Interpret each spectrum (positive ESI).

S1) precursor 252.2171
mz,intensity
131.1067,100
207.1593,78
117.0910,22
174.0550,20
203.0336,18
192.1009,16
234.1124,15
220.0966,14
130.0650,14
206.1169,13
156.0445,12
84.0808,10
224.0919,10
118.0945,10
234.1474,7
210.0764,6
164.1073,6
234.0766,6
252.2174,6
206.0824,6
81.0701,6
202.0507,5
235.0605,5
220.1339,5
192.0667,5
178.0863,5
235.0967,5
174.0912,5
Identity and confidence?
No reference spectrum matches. Formula: undetermined. RT 4.6 min.

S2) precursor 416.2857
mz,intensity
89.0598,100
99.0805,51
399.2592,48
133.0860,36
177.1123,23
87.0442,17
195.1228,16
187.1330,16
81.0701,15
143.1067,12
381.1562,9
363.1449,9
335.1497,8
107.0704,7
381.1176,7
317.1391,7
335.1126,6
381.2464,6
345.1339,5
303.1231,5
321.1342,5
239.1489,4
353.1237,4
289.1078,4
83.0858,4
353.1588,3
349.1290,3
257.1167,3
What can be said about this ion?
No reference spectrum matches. Formula: undetermined. By mass alone: 133.0860 C6H13O3+, 99.0805 C6H11O+, 89.0598 C4H9O2+. Often a marker: 133.0860 (polyethylene glycol unit), 89.0598 (polyethylene glycol unit); isomers are possible. RT 4.6 min.

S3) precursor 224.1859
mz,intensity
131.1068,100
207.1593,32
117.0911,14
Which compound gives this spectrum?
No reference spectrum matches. Formula: undetermined. RT 4.6 min.

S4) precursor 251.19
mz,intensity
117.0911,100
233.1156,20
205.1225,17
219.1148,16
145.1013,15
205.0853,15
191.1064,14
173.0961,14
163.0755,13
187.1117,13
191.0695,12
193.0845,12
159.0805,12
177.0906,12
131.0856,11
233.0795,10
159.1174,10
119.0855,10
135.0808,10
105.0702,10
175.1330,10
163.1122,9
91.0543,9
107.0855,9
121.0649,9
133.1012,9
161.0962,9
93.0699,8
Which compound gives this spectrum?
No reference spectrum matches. Formula: undetermined. RT 4.6 min.

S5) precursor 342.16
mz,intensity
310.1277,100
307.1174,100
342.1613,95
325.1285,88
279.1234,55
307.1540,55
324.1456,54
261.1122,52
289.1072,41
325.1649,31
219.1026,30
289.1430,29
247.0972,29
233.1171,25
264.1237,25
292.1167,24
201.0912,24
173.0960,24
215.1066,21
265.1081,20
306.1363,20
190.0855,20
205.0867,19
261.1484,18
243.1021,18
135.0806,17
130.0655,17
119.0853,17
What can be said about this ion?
Probably not a sample metabolite as such: calcium adduct ion, CaC15H28NO5+. RT 4.7 min.

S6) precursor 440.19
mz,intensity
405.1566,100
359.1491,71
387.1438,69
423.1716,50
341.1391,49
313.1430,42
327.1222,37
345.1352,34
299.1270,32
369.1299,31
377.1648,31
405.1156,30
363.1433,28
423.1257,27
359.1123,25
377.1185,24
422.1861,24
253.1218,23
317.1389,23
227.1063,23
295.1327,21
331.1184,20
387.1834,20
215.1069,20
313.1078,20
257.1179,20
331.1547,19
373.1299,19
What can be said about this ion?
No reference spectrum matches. Formula: undetermined. RT 4.7 min.

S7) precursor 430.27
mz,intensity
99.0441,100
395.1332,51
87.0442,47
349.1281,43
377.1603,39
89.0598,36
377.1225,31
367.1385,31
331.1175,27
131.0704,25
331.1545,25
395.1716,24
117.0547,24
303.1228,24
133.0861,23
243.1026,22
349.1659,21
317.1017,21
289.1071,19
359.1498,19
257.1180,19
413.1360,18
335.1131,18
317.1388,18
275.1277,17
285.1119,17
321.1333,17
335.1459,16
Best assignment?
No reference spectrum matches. Formula: undetermined. By mass alone: 99.0441 C5H7O2+, 89.0598 C4H9O2+, 87.0442 C4H7O2+. Often a marker: 89.0598 (polyethylene glycol unit); isomers are possible. RT 4.7 min.

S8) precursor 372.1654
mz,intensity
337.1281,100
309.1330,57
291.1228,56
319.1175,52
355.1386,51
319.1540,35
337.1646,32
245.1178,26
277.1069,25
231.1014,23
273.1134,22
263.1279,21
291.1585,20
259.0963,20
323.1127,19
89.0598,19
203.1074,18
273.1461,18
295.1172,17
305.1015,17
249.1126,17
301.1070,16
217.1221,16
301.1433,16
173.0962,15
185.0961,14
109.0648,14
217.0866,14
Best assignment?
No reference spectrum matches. Formula: undetermined. By mass alone: 109.0648 C7H9O+, 89.0598 C4H9O2+. Often a marker: 89.0598 (polyethylene glycol unit); isomers are possible. RT 4.7 min.

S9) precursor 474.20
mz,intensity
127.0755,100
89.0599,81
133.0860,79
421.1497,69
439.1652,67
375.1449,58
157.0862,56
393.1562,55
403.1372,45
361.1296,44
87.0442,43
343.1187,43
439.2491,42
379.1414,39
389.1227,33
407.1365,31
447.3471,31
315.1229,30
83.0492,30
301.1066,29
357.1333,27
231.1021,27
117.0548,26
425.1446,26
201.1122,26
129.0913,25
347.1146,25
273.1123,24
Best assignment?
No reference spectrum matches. Formula: undetermined. By mass alone: 133.0860 C6H13O3+, 127.0755 C7H11O2+, 89.0599 C4H9O2+. Often a marker: 133.0860 (polyethylene glycol unit), 89.0599 (polyethylene glycol unit); isomers are possible. RT 4.7 min.

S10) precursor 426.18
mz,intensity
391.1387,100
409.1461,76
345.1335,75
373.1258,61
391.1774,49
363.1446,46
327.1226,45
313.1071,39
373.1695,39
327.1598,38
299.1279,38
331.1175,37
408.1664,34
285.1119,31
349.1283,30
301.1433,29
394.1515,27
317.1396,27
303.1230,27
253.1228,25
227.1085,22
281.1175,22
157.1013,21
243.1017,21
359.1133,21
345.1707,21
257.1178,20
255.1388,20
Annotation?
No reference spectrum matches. Formula: undetermined. By mass alone: 157.1013 C12H13+. RT 4.7 min.

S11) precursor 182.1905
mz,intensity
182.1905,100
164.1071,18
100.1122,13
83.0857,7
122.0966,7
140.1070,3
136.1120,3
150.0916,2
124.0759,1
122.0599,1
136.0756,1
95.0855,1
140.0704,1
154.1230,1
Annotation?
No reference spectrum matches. Formula: undetermined. By mass alone: 100.1122 C6H14N+, 83.0857 C6H11+. RT 4.7 min.

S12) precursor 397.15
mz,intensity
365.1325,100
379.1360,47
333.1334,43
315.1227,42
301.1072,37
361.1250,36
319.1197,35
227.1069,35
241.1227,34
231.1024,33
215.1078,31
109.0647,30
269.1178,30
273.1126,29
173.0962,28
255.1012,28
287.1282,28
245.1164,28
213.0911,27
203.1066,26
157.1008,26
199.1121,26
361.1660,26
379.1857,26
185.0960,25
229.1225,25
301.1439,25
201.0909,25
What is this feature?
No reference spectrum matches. Formula: undetermined. By mass alone: 109.0647 C7H9O+. RT 4.7 min.

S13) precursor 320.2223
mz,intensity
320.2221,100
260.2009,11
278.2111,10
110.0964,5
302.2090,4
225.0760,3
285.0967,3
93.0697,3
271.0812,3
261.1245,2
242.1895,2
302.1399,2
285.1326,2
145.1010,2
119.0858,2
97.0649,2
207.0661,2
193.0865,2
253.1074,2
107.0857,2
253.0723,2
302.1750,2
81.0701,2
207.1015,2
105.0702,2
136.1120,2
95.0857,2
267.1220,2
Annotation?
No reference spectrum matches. Formula: undetermined. By mass alone: 145.1010 C11H13+, 110.0964 C7H12N+, 93.0697 C7H9+. RT 4.6 min.

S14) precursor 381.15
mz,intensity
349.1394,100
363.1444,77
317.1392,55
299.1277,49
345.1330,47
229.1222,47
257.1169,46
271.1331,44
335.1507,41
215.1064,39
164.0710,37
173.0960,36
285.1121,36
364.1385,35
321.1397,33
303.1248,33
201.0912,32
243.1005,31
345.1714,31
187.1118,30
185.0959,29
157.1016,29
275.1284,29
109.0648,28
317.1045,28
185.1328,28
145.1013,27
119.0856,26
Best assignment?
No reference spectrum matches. Formula: undetermined. By mass alone: 157.1016 C12H13+, 145.1013 C11H13+, 109.0648 C7H9O+. RT 4.7 min.

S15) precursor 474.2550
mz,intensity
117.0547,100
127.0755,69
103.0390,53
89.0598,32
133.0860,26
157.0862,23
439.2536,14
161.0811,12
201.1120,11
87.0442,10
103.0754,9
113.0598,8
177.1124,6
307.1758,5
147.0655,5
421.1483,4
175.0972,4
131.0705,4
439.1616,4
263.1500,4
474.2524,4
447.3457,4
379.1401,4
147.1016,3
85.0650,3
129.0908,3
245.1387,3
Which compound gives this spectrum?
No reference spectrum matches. Formula: undetermined. By mass alone: 127.0755 C7H11O2+, 117.0547 C5H9O3+, 103.0390 C4H7O3+. RT 4.7 min.

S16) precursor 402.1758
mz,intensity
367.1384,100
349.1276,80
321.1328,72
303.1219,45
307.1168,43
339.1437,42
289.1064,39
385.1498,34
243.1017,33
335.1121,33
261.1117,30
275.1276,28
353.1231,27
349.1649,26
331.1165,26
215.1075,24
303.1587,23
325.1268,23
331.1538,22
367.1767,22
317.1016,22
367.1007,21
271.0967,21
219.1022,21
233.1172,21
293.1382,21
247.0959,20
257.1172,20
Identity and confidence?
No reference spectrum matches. Formula: undetermined. RT 4.7 min.

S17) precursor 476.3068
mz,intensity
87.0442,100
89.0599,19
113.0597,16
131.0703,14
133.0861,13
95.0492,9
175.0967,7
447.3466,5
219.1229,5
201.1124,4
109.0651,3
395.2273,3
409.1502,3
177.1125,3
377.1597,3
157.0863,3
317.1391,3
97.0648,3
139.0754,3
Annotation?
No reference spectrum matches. Formula: undetermined. By mass alone: 113.0597 C6H9O2+, 89.0599 C4H9O2+, 87.0442 C4H7O2+. Often a marker: 89.0599 (polyethylene glycol unit); isomers are possible. RT 4.8 min.

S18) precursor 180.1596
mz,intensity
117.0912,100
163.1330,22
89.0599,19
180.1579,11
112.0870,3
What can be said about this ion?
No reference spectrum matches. Formula: undetermined. By mass alone: 163.1330 C8H19O3+. RT 4.6 min.

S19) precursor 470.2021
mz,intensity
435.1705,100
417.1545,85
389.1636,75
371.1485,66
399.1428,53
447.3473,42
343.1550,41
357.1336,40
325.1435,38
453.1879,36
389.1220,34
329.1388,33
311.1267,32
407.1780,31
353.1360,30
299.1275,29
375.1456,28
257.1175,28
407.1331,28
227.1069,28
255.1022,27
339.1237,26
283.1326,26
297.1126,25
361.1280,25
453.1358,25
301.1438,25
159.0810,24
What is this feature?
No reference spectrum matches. Formula: undetermined. RT 4.8 min.

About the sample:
Source given for the study: environmental samples
Mass spectrometer: Q Exactive
Material: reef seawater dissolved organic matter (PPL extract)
Setting: coral reef, Moorea
Extract: solid-phase extraction (PPL)
Title: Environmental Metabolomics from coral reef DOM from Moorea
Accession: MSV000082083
